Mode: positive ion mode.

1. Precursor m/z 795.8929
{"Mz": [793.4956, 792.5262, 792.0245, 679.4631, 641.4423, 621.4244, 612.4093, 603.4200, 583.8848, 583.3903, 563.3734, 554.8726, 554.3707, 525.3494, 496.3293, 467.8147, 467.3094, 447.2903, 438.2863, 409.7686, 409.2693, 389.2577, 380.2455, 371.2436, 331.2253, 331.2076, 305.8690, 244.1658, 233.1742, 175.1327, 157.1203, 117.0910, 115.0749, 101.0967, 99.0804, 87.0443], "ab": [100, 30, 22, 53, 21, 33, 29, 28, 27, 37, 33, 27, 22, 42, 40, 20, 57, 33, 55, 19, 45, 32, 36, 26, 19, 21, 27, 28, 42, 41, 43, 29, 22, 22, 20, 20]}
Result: By mass alone: 117.0910 C6H13O2+, 101.0967 C6H13O+, 99.0804 C6H11O+, 87.0443 C4H7O2+. Retention time: 10.3 min.

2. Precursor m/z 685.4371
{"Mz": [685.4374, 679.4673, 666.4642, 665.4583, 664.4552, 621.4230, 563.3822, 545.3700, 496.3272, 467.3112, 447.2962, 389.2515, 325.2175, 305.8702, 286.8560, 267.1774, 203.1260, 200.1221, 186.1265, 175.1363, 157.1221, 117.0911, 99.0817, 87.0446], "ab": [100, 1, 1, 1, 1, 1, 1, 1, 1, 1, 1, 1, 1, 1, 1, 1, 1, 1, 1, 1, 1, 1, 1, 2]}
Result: Best ion formula, uncertain: C42H63NaO4P+. This ion alone may not settle the call. Retention time: 10.2 min.

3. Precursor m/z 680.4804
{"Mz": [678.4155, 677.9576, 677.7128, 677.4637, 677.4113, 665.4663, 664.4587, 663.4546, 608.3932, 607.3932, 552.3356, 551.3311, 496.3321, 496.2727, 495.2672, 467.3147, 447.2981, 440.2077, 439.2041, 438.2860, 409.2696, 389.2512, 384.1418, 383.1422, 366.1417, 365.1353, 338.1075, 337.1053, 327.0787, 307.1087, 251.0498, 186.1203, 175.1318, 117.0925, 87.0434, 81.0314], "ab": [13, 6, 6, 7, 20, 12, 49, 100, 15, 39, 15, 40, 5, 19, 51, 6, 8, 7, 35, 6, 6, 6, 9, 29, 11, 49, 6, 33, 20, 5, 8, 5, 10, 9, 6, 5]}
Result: [M+NH4]+ of C42H63O4P, probably Tris(2,4-di-tert-butylphenyl)phosphate, CC(C)(C)c1ccc(OP(=O)(Oc2ccc(C(C)(C)C)cc2C(C)(C)C)Oc2ccc(C(C)(C)C)cc2C(C)(C)C)c(C(C)(C)C)c1. Class: Organic phosphoric acids and derivatives. Confidence 0.79. Retention time: 10.3 min.
Candidates for C42H63O4P [M+NH4]+, with the chance of each: Tris(2,4-di-tert-butylphenyl)phosphate, CC(C)(C)c1ccc(OP(=O)(Oc2ccc(C(C)(C)C)cc2C(C)(C)C)Oc2ccc(C(C)(C)C)cc2C(C)(C)C)c(C(C)(C)C)c1 (79%) | something else (21%)
Annotated peaks: 663.4546 C42H64O4P+ (loss of NH3) | 607.3932 C38H56O4P+ (loss of C4H11N) | 551.3311 C34H48O4P+ (loss of C8H19N) | 495.2672 C30H40O4P+ (loss of C12H27N) | 439.2041 C26H32O4P+ | 383.1422 C22H24O4P+ | 327.0787 C18H16O4P+ | 307.1087 C16H20O4P+

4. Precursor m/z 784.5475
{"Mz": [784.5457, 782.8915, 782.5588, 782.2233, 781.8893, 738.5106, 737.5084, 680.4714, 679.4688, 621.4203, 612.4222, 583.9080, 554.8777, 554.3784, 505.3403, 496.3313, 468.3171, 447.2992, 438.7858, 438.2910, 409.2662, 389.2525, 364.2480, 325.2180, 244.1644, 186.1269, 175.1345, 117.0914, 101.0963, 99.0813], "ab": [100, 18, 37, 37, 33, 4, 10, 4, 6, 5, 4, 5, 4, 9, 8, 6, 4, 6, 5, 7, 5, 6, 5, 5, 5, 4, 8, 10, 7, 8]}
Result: By mass alone: 117.0914 C6H13O2+, 101.0963 C6H13O+. Retention time: 10.0 min.

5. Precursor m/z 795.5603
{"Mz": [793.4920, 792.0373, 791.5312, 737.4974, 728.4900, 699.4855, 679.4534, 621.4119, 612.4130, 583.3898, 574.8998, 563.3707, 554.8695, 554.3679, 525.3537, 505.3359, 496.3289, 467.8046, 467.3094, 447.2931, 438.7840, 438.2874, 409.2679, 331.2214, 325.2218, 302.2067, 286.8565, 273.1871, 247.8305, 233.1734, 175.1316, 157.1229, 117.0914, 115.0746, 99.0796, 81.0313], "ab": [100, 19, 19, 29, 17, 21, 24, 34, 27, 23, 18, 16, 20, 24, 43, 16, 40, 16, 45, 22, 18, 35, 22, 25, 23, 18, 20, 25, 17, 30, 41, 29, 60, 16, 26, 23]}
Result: By mass alone: 157.1229 C9H17O2+, 117.0914 C6H13O2+. Retention time: 10.4 min.

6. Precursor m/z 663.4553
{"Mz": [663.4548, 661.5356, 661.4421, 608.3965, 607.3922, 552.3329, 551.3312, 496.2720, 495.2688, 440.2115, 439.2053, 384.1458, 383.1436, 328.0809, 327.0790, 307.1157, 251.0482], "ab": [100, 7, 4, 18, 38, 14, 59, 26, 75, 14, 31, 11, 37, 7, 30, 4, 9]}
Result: Ion formula C42H64O4P+; adduct and structure open. Retention time: 10.3 min.

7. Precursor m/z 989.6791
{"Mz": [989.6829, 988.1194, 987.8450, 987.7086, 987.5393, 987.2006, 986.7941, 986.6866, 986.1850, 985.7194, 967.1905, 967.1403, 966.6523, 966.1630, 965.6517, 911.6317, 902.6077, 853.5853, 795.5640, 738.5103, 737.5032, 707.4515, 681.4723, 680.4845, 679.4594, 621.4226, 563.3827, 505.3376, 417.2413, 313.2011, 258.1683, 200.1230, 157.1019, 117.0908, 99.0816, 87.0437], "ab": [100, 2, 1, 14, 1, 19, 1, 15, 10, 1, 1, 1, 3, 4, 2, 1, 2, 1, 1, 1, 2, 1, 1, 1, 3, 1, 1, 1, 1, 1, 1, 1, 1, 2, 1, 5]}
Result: By mass alone: 157.1019 C12H13+, 117.0908 C6H13O2+, 87.0437 C4H7O2+. Retention time: 10.1 min.

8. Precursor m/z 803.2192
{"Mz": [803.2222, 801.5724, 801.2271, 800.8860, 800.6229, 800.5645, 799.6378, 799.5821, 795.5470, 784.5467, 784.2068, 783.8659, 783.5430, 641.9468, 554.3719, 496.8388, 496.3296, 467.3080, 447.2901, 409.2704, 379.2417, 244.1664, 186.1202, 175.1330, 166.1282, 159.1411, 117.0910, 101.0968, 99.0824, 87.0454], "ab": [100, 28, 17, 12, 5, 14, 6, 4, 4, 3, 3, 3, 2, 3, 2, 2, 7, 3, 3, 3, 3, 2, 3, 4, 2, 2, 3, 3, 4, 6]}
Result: By mass alone: 117.0910 C6H13O2+, 101.0968 C6H13O+. Retention time: 10.2 min.

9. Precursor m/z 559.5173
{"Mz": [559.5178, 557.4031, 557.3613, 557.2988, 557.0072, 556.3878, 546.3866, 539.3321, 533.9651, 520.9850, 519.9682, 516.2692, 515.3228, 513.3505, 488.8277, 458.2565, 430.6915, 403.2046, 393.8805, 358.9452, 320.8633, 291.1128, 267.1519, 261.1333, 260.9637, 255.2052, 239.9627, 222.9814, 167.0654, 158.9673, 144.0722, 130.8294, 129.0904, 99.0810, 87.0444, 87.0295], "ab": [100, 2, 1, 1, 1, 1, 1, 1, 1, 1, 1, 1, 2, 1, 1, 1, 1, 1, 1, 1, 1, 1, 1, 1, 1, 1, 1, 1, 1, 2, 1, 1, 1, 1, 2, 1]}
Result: Best ion formula, uncertain: C34H68N2NaO2+. This ion alone may not settle the call. Retention time: 10.4 min.

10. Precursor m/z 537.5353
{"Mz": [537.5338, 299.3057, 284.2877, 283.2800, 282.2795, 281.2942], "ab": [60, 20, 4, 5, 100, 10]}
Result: Tentatively N-[2-(hexadecanoylamino)ethyl]hexadecanamide, CCCCCCCCCCCCCCCC(=O)NCCNC(=O)CCCCCCCCCCCCCCC or a related isomer (C34H68N2O2, [M+H]+). This scan alone may not settle the call. Confidence 0.70. Retention time: 10.4 min.
Candidates for C34H68N2O2 [M+H]+, with the chance of each: N-[2-(hexadecanoylamino)ethyl]hexadecanamide, CCCCCCCCCCCCCCCC(=O)NCCNC(=O)CCCCCCCCCCCCCCC (70%) | something else (30%)
Annotated peaks: 537.5338 C34H69N2O2+ (precursor) | 299.3057 C18H39N2O+ | 282.2795 C18H36NO+ | 281.2942 C18H37N2+

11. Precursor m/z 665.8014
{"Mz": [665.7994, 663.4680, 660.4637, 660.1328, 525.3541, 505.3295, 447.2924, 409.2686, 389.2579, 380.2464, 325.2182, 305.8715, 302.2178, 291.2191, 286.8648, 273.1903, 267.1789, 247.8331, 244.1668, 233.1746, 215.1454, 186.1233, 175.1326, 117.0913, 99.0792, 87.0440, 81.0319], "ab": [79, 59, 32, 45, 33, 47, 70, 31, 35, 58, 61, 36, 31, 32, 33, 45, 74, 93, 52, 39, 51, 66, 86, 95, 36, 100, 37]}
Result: Likely inorganic or metal-containing ion. This scan alone may not settle the call. Confidence 0.57. Retention time: 10.0 min.

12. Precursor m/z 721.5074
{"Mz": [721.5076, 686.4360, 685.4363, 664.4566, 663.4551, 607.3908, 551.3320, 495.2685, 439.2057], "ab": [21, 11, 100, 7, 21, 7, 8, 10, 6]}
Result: Best ion formula, uncertain: C44H70N2O4P+. This ion alone may not settle the call. Much of the strong signal is not assigned to this ion. Retention time: 10.3 min.

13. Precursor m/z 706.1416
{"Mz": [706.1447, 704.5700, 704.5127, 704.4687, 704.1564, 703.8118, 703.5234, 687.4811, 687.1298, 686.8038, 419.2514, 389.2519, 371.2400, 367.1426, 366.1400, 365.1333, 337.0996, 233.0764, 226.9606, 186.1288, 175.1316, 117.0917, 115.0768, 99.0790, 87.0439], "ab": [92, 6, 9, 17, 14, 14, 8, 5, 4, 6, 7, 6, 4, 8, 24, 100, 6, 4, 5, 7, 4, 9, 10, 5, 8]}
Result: By mass alone: 117.0917 C6H13O2+, 87.0439 C4H7O2+. Retention time: 10.4 min.

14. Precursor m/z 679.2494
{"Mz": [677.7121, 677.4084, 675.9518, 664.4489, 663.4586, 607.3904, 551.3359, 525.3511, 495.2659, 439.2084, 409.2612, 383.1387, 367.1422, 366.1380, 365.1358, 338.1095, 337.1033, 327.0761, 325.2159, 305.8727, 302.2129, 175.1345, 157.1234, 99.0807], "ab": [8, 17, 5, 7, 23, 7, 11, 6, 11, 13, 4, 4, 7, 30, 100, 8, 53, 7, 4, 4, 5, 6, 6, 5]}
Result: Ranked ion formulas (unconfirmed): C35H39N2O12+ (score 0.13, explains 59%). By mass alone: 99.0807 C6H11O+. Retention time: 10.3 min.

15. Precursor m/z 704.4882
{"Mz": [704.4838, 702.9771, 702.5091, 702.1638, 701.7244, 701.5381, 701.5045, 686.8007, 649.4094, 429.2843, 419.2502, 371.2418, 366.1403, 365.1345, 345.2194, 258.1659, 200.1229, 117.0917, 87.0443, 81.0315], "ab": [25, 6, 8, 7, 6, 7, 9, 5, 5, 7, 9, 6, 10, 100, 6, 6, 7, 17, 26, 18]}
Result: By mass alone: 117.0917 C6H13O2+, 87.0443 C4H7O2+. Retention time: 10.4 min.

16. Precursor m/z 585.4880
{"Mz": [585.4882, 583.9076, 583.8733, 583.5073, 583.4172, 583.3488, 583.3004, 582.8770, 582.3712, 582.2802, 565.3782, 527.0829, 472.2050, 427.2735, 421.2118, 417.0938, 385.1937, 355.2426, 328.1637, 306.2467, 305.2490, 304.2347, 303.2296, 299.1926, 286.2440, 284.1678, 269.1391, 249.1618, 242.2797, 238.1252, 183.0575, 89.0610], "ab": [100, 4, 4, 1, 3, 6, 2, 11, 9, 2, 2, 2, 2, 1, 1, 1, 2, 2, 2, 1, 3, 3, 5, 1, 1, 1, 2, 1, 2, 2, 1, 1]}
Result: Best ion formula, uncertain: C38H65O4+. Retention time: 10.3 min.

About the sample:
Sample origin: Homo sapiens
Acquired on: maXis
Run details: material: feces
Project: Danone fermentation study
